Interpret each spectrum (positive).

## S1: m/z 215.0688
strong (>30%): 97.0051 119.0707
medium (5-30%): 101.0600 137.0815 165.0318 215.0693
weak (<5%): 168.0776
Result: Tentative composition C6H16O6P+. tR 141 s.
Annotated peaks: 97.0051: CH6O3P+; 101.0600: C5H9O2+; 119.0707: C5H11O3+ (loss of CH5O3P); 165.0318: C5H10O4P+ (loss of CH6O2); 215.0693: precursor

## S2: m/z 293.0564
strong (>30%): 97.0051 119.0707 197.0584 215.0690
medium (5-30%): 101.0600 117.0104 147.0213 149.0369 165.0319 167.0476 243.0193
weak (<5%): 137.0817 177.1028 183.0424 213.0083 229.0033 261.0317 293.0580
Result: Candidate ion formulas, none certain: C7H19O8P2+ (96% of fragment height); C12H15NaO5P+ (96% of fragment height). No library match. tR 138 s.

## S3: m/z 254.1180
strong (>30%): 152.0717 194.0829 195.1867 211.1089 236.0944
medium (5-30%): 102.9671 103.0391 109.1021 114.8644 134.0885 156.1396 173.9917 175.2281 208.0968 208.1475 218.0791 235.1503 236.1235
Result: Tentative composition C16H16NO2+. This scan alone may not settle the call. tR 133 s.

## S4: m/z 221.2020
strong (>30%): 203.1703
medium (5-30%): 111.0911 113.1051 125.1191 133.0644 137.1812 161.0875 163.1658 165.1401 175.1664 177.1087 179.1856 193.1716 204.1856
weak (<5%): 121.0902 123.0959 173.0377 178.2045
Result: Mass differences fit C2H4 to 193.1716. By mass alone: 165.1401 C10H17N2+. Formula: undetermined. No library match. tR 125 s.

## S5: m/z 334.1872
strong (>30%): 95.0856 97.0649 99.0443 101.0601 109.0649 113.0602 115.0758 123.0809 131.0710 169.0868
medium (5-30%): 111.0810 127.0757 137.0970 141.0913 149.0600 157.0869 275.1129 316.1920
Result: Tentative composition C15H28NO7+. The call may need more than this one scan. tR 128 s.
Annotated peaks: 95.0856: C7H11+; 97.0649: C6H9O+; 99.0443: C5H7O2+; 101.0601: C5H9O2+; 109.0649: C7H9O+; 111.0810: C7H11O+; 113.0602: C6H9O2+; 115.0758: C6H11O2+; 123.0809: C8H11O+; 127.0757: C7H11O2+; 131.0710: C6H11O3+; 137.0970: C9H13O+; 141.0913: C8H13O2+; 149.0600: C9H9O2+; 157.0869: C8H13O3+; 169.0868: C9H13O3+; 275.1129: C12H19O7+ (loss of C3H9N)

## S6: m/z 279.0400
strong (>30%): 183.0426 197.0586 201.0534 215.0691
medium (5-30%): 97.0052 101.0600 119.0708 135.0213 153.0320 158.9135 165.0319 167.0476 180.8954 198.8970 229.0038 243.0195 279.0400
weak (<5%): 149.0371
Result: Mass differences fit 2 H2O to 243.0195. Candidate ion formulas, none certain: C6H17O8P2+ (90% of fragment height). If right, neutral C6H16O8P2, [M+H]+. If C6H17O8P2+: assigned ions: 243.0195 C6H13O6P2+, 229.0038 C5H11O6P2+, 197.0586 C6H14O5P+, 183.0426 C5H12O5P+, 167.0476 C5H12O4P+, 165.0319 C5H10O4P+, 153.0320 C4H10O4P+, 149.0371 C5H10O3P+, 135.0213 C4H8O3P+, 119.0708 C5H11O3+, 101.0600 C5H9O2+, 97.0052 CH6O3P+. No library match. tR 132 s.

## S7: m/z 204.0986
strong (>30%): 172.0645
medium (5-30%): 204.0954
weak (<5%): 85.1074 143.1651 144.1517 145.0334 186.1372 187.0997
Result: Composition C7H14N3O4+; not identified further. This scan alone may not settle the call. Some main peaks are unassigned, so the spectrum may be mixed. tR 147 s.

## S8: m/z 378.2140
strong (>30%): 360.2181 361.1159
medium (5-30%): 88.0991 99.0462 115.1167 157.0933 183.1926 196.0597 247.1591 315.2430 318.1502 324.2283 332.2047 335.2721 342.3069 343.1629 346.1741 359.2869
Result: Tentative composition C17H32NO8+. This scan alone may not settle the call. tR 135 s.

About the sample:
Instrument: LTQ Velos ETD
Method: lipidomics LC-MS/MS positive mode
Run type: pooled QC
Study: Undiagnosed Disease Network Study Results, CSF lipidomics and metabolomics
